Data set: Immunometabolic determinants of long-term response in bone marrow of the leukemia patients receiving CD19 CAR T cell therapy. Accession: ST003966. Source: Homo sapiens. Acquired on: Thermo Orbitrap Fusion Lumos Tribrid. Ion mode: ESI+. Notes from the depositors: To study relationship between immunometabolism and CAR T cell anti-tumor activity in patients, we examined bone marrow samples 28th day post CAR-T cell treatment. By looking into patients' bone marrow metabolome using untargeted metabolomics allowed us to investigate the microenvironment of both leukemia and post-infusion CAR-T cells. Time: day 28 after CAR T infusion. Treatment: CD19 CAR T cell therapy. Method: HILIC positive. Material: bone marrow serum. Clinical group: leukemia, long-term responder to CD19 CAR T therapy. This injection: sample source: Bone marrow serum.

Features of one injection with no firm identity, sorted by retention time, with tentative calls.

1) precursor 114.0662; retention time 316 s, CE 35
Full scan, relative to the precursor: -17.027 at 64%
#1 41.0384 3
#2 43.0289 6
#3 44.0129 3
#4 44.0493 100 "C2H6N+ (C2H2N2O lost)"
#5 55.0541 2
#6 79.0539 3
#7 114.0658 21 "C4H8N3O+ precursor"
Result: [M+H]+ of C4H7N3O; best candidate, uncertain: Creatinine, CN1CC(=O)NC1=N.
Candidates for C4H7N3O [M+H]+, with the chance of each: Creatinine, CN1CC(=O)NC1=N, p=50%; not listed, p=50%

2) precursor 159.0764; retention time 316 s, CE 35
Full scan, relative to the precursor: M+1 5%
#1 42.0336 5 "C2H4N+ (C4H7NO3 lost)"
#2 58.0649 3
#3 69.0444 4
#4 81.0444 5 "C4H5N2+ (C2H6O3 lost)"
#5 82.0522 77
#6 83.0600 6 "C4H7N2+ (C2H4O3 lost)"
#7 95.0600 100 "C5H7N2+ (CH2O2 + H2O lost)"
#8 98.0471 4
#9 111.0548 81 "C5H7N2O+ (CH4O2 lost)"
#10 123.0548 6 "C6H7N2O+ (2 H2O lost)"
#11 141.0654 11 "C6H9N2O2+ (H2O lost)"
#12 159.0759 12 "C6H11N2O3+ precursor"
Result: [M+H]+ of C6H10N2O3; best candidate, uncertain: 1-(1H-imidazol-4-yl)propane-1,2,3-triol, OCC(O)C(O)c1c[nH]cn1. Class: Azoles.
Candidates for C6H10N2O3 [M+H]+, with the chance of each: 1-(1H-imidazol-4-yl)propane-1,2,3-triol, OCC(O)C(O)c1c[nH]cn1, p=67%; 1-(1H-imidazol-2-yl)propane-1,2,3-triol, OCC(O)C(O)c1ncc[nH]1, p=3%; not listed, p=30%

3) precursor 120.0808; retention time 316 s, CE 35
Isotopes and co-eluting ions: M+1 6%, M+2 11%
#1 42.0336 6 "C2H4N+ (C6H6 lost)"
#2 51.0227 10 "C4H3+ (C4H7N lost)"
#3 53.0384 3 "C4H5+ (C4H5N lost)"
#4 65.0383 21 "C5H5+ (C3H5N lost)"
#5 67.0541 3 "C5H7+ (C3H3N lost)"
#6 77.0383 19 "C6H5+ (C2H5N lost)"
#7 79.0540 4 "C6H7+ (C2H3N lost)"
#8 80.0491 11 "C5H6N+ (C3H4 lost)"
#9 91.0538 14 "C7H7+ (CH3N lost)"
#10 92.0491 12 "C6H6N+ (C2H4 lost)"
#11 93.0695 6 "C7H9+ (HCN lost)"
#12 95.0487 41
#13 103.0538 26 "C8H7+ (NH3 lost)"
#14 104.0490 3 "C7H6N+ (CH4 lost)"
#15 105.0442 7
#16 105.0569 5
#17 110.0596 9
#18 120.0804 100 "C8H10N+ precursor"
Result: Composition C8H10N+; not identified further. Class: Pyridines and derivatives. This scan alone may not settle the call.

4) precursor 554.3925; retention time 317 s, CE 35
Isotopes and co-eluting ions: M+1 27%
#1 86.0963 13 "C5H12N+"
#2 104.1069 73 "C5H14NO+"
#3 124.9997 6 "C2H6O4P+"
#4 184.0733 100 "C5H15NO4P+"
#5 478.3297 3
#6 496.3398 27
Result: Likely formula C26H53N2O7P ([M+NH4]+, ion C26H57N3O7P+).

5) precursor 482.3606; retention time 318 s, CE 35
#1 60.0806 5 "C3H10N+"
#2 86.0962 18 "C5H12N+"
#3 104.1068 100 "C5H14NO+"
#4 124.9996 10 "C2H6O4P+"
#5 184.0733 57 "C5H15NO4P+"
#6 341.3053 3
#7 482.3615 8 "C24H53NO6P+ precursor"
Result: Likely the lipid LPC O-16:0 (C24H52NO6P, [M+H]+). The spectrum may be mixed.

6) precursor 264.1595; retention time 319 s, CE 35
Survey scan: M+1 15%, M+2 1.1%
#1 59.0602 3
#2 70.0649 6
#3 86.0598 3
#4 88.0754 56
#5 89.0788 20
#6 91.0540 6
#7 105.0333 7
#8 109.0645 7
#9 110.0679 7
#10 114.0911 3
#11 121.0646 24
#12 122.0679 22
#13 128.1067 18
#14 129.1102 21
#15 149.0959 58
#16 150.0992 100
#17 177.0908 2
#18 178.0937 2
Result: Likely formula C15H21NO3 ([M+H]+, ion C15H22NO3+). Much of the strong signal is not assigned to this ion.

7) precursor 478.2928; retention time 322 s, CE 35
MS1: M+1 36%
#1 62.0598 33 "C2H8NO+"
#2 67.0539 17 "C5H7+"
#3 69.0696 10 "C5H9+"
#4 71.0726 8
#5 81.0695 20 "C6H9+"
#6 83.0852 8 "C6H11+"
#7 86.0961 100 "C5H12N+"
#8 93.0695 8 "C7H9+"
#9 95.0852 23 "C7H11+"
#10 98.9838 10 "H4O4P+"
#11 109.1008 11 "C8H13+"
#12 121.1006 7 "C9H13+"
#13 124.9994 32 "C2H6O4P+"
#14 163.0150 39 "C5H8O4P+"
#15 181.0256 7 "C5H10O5P+"
#16 184.0729 16 "C5H15NO4P+"
#17 306.2789 13 "C20H36NO+ (C3H9O6P lost)"
#18 337.2733 97 "C21H37O3+ (C2H8NO4P lost)"
Result: Ion formula probably C23H45NO7P+. Class: Glycerophospholipids.

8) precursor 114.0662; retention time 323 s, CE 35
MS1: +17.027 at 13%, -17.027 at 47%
#1 41.0384 2
#2 43.0289 7
#3 44.0129 3
#4 44.0493 100 "C2H6N+ (C2H2N2O lost)"
#5 55.0175 2
#6 55.0540 3
#7 60.0553 5
#8 69.0696 3
#9 72.0442 2
#10 114.0658 23 "C4H8N3O+ precursor"
Result: [M+H]+ of C4H7N3O; a weak lead is Creatinine, CN1CC(=O)NC1=N or something close to it.
Candidates for C4H7N3O [M+H]+, with the chance of each: Creatinine, CN1CC(=O)NC1=N, p=50%; not listed, p=50%

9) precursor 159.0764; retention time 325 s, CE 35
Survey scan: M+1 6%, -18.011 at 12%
#1 42.0336 3
#2 58.0649 6 "C3H8N+ (C3H3NO3 lost)"
#3 59.0682 2
#4 69.0444 4
#5 81.0444 5 "C4H5N2+ (C2H6O3 lost)"
#6 82.0522 76
#7 83.0600 6 "C4H7N2+ (C2H4O3 lost)"
#8 95.0600 100 "C5H7N2+ (CH2O2 + H2O lost)"
#9 97.0394 2
#10 98.0471 4
#11 111.0549 82 "C5H7N2O+ (CH4O2 lost)"
#12 123.0549 6 "C6H7N2O+ (2 H2O lost)"
#13 141.0654 11 "C6H9N2O2+ (H2O lost)"
#14 159.0759 13 "C6H11N2O3+ precursor"
Result: [M+H]+ of C6H10N2O3; best candidate, uncertain: 1-(1H-imidazol-4-yl)propane-1,2,3-triol, OCC(O)C(O)c1c[nH]cn1. Class: Azoles.
Candidates for C6H10N2O3 [M+H]+, with the chance of each: 1-(1H-imidazol-4-yl)propane-1,2,3-triol, OCC(O)C(O)c1c[nH]cn1, p=67%; 1-(1H-imidazol-2-yl)propane-1,2,3-triol, OCC(O)C(O)c1ncc[nH]1, p=3%; not listed, p=30%

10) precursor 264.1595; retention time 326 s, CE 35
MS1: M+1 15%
#1 59.0602 6
#2 70.0649 5 "C4H8N+ (C11H14O3 lost)"
#3 71.0681 3
#4 88.0755 62 "C4H10NO+ (C11H12O2 lost)"
#5 89.0788 19
#6 91.0540 6 "C7H7+ (C8H15NO3 lost)"
#7 105.0333 16 "C7H5O+ (C8H17NO2 lost)"
#8 109.0644 7 "C7H9O+ (C8H13NO2 lost)"
#9 110.0679 5
#10 121.0646 21 "C8H9O+ (C7H13NO2 lost)"
#11 122.0680 22
#12 128.1068 20 "C7H14NO+ (C8H8O2 lost)"
#13 129.1101 20
#14 149.0959 57 "C10H13O+ (C5H9NO2 lost)"
#15 150.0993 100
Result: Likely formula C15H21NO3 ([M+H]+, ion C15H22NO3+).
Candidates for C15H21NO3 [M+H]+, with the chance of each: 1-(4-methoxyphenyl)-2-methyl-2-morpholin-4-ylpropan-1-one, COc1ccc(C(=O)C(C)(C)N2CCOCC2)cc1, p=27%; 1-(3-methoxyphenyl)-2-methyl-2-morpholin-4-ylpropan-1-one, COc1cccc(C(=O)C(C)(C)N2CCOCC2)c1, p=5%; 2-(4-methoxyphenyl)-2-methyl-1-morpholin-4-ylpropan-1-one, COc1ccc(C(C)(C)C(=O)N2CCOCC2)cc1, p=4%; not listed, p=64%

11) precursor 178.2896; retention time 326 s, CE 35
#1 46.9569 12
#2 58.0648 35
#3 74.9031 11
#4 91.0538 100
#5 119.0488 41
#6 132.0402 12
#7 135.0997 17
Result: No formula scored well. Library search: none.

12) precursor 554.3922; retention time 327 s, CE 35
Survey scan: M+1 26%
#1 86.0963 13 "C5H12N+"
#2 104.1068 55 "C5H14NO+"
#3 124.9997 5 "C2H6O4P+"
#4 184.0732 100 "C5H15NO4P+"
#5 496.3391 19 "C24H51NO7P+ (C2H6N2 lost)"
Result: Likely formula C26H53N2O7P ([M+NH4]+, ion C26H57N3O7P+).

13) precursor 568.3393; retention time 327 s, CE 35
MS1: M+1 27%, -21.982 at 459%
#1 86.0962 30 "C5H12N+"
#2 87.0994 4
#3 98.9838 2
#4 104.1067 84 "C5H14NO+"
#5 105.1101 17
#6 124.9995 13 "C2H6O4P+"
#7 184.0733 100 "C5H15NO4P+"
#8 185.0768 19
Result: Likely formula C30H50NO7P ([M+H]+, ion C30H51NO7P+). Class: Glycerophospholipids.

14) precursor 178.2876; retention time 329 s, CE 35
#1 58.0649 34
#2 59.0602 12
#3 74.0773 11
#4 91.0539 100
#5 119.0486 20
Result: No formula scored well. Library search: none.

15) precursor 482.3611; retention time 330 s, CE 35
#1 60.0807 5 "C3H10N+"
#2 86.0963 19 "C5H12N+"
#3 104.1069 100 "C5H14NO+"
#4 124.9997 10 "C2H6O4P+"
#5 184.0733 63 "C5H15NO4P+"
#6 341.3047 4 "C21H41O3+ (C3H12NO3P lost)"
#7 482.3602 6 "C24H53NO6P+ precursor"
Result: Likely the lipid LPC O-16:0 (C24H52NO6P, [M+H]+). The spectrum may be mixed.

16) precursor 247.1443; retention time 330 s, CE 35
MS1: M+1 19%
#1 60.0805 100 "C3H10N+ (C11H9NO2 lost)"
#2 61.0775 4
#3 61.0839 23
#4 83.0601 3
#5 99.1010 2
#6 116.0575 3
#7 118.0647 27 "C8H8N+ (C6H11NO2 lost)"
#8 119.0680 37
#9 124.0864 7
#10 125.0899 5
#11 144.0755 3
#12 144.0811 3
#13 145.0836 14
#14 146.0596 35 "C9H8NO+ (C5H11NO lost)"
#15 147.0630 54
#16 171.0635 3
#17 188.0702 11 "C11H10NO2+ (C3H9N lost)"
#18 189.0734 30
Result: [M]+ of C14H19N2O2; best candidate, uncertain: Hypaphorine, C[N+](C)(C)C(Cc1c[nH]c2ccccc12)C(=O)O. Class: Carboxylic acids and derivatives.
Candidates for C14H19N2O2 [M]+, with the chance of each: Hypaphorine, C[N+](C)(C)C(Cc1c[nH]c2ccccc12)C(=O)O, p=60%; not listed, p=40%

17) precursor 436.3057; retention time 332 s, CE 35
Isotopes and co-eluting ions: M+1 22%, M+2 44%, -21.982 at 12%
#1 55.0541 4
#2 58.0650 4
#3 59.0601 21
#4 69.0697 5 "C5H9+"
#5 81.0697 3
#6 83.0853 6 "C6H11+"
#7 84.0805 18 "C5H10N+"
#8 85.0281 17 "C4H5O2+"
#9 86.0317 3
#10 89.0594 10
#11 95.0851 3
#12 107.0490 3
#13 133.0855 6
#14 155.0099 5
#15 239.1488 10
#16 266.2839 100 "C18H36N+ (C7H6O5 lost)"
#17 284.2946 39 "C18H38NO+ (C7H4O4 lost)"
#18 420.2878 7
Result: Likely formula C25H41NO5 ([M+H]+, ion C25H42NO5+). Class: Fatty Acyls. This scan alone may not settle the call.
Candidates for C25H41NO5 [M+H]+, with the chance of each: C[N+](C)(C)CC(CC(=O)[O-])OC(=O)CCCCCCCCCCCc1cccc(O)c1 (in silico), p=13%; C[N+](C)(C)CC(CC(=O)[O-])OC(=O)CCCCCCCCCCCc1ccc(O)cc1 (in silico), p=4%; not listed, p=83%

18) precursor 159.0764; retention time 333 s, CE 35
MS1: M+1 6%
#1 42.0336 4 "C2H4N+ (C4H7NO3 lost)"
#2 58.0649 5 "C3H8N+ (C3H3NO3 lost)"
#3 59.0683 3
#4 69.0444 4 "C3H5N2+ (C3H6O3 lost)"
#5 81.0444 6 "C4H5N2+ (C2H6O3 lost)"
#6 82.0522 79
#7 83.0600 6 "C4H7N2+ (C2H4O3 lost)"
#8 95.0600 100 "C5H7N2+ (CH2O2 + H2O lost)"
#9 98.0470 4
#10 111.0549 82 "C5H7N2O+ (CH4O2 lost)"
#11 123.0548 7 "C6H7N2O+ (2 H2O lost)"
#12 141.0654 12 "C6H9N2O2+ (H2O lost)"
#13 159.0759 12 "C6H11N2O3+ precursor"
Result: [M+H]+ of C6H10N2O3; best candidate, uncertain: 1-(1H-imidazol-4-yl)propane-1,2,3-triol, OCC(O)C(O)c1c[nH]cn1. Class: Azoles.
Candidates for C6H10N2O3 [M+H]+, with the chance of each: 1-(1H-imidazol-4-yl)propane-1,2,3-triol, OCC(O)C(O)c1c[nH]cn1, p=67%; 1-(1H-imidazol-2-yl)propane-1,2,3-triol, OCC(O)C(O)c1ncc[nH]1, p=3%; not listed, p=30%

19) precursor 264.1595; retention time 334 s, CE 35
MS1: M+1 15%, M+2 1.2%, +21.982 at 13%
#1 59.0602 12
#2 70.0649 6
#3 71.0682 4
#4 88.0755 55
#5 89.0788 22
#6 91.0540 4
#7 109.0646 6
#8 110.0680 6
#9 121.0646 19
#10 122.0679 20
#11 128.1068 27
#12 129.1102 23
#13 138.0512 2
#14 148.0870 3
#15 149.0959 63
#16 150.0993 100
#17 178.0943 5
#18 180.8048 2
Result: Likely formula C15H21NO3 ([M+H]+, ion C15H22NO3+). Much of the strong signal is not assigned to this ion.

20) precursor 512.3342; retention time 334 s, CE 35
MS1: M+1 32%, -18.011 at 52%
#1 60.0807 4 "C3H10N+"
#2 86.0963 17 "C5H12N+"
#3 104.1069 67 "C5H14NO+"
#4 124.9997 8 "C2H6O4P+"
#5 184.0732 100 "C5H15NO4P+"
#6 512.3336 11 "C24H51NO8P+ precursor"
Result: A weak lead: LPC 16:0;O, C24H50NO8P, [M+H]+.

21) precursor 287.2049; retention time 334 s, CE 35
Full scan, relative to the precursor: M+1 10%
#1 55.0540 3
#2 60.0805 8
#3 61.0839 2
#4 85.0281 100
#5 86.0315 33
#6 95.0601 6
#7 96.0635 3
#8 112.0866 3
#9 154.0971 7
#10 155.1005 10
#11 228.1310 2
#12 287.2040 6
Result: Composition C15H28NO4+; not identified further. Class: Fatty Acyls. What was isolated is the M+1 isotope of that ion.

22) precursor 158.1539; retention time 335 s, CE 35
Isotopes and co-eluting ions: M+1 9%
#1 41.0384 5 "C3H5+ (C6H15NO lost)"
#2 57.0697 12 "C4H9+ (C5H11NO lost)"
#3 58.0649 100 "C3H8N+ (C6H12O lost)"
#4 67.0539 2
#5 70.0649 2
#6 71.0489 3
#7 71.0601 2
#8 81.0696 6 "C6H9+ (C3H11NO lost)"
#9 82.0523 3
#10 85.0645 11 "C5H9O+ (C4H11N lost)"
#11 95.0600 3
#12 102.0910 4
#13 111.0551 3
#14 123.1162 4
#15 158.1534 27 "C9H20NO+ precursor"
Result: Likely 2,2,6,6-Tetramethyl-4-piperidinol, CC1(C)CC(O)CC(C)(C)N1 (C9H19NO, [M+H]+).
Candidates for C9H19NO [M+H]+, with the chance of each: 2,2,6,6-Tetramethyl-4-piperidinol, CC1(C)CC(O)CC(C)(C)N1, p=74%; not listed, p=26%

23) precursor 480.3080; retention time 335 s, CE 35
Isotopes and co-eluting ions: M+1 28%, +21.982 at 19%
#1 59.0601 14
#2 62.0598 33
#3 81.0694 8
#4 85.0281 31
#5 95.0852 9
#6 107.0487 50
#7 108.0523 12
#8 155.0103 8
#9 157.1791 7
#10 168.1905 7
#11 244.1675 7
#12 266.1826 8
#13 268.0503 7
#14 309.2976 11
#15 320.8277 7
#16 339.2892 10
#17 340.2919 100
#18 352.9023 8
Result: Composition C23H47NO7P+; not identified further. This scan alone may not settle the call.

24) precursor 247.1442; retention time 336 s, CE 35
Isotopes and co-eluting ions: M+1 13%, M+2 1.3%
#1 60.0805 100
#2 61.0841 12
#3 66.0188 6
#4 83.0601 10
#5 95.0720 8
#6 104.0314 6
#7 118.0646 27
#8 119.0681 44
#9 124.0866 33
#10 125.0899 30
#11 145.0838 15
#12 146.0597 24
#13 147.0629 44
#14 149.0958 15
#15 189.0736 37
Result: [M]+ of C14H19N2O2; best candidate, uncertain: Hypaphorine, C[N+](C)(C)C(Cc1c[nH]c2ccccc12)C(=O)O. Much of the strong signal is not assigned to this ion.

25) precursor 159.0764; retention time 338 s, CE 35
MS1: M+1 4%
#1 42.0337 6 "C2H4N+ (C4H7NO3 lost)"
#2 55.0180 2
#3 69.0446 5 "C3H5N2+ (C3H6O3 lost)"
#4 72.0440 2
#5 72.0805 3
#6 80.8698 2
#7 81.0445 5 "C4H5N2+ (C2H6O3 lost)"
#8 82.0522 84
#9 83.0601 6 "C4H7N2+ (C2H4O3 lost)"
#10 94.0519 3
#11 95.0600 100 "C5H7N2+ (CH2O2 + H2O lost)"
#12 98.0471 4
#13 111.0549 88 "C5H7N2O+ (CH4O2 lost)"
#14 123.0548 7 "C6H7N2O+ (2 H2O lost)"
#15 141.0654 10 "C6H9N2O2+ (H2O lost)"
#16 142.8240 2
#17 159.0760 14 "C6H11N2O3+ precursor"
Result: [M+H]+ of C6H10N2O3; best candidate, uncertain: 1-(1H-imidazol-4-yl)propane-1,2,3-triol, OCC(O)C(O)c1c[nH]cn1. Class: Azoles.
Candidates for C6H10N2O3 [M+H]+, with the chance of each: 1-(1H-imidazol-4-yl)propane-1,2,3-triol, OCC(O)C(O)c1c[nH]cn1, p=67%; 1-(1H-imidazol-2-yl)propane-1,2,3-triol, OCC(O)C(O)c1ncc[nH]1, p=3%; not listed, p=30%
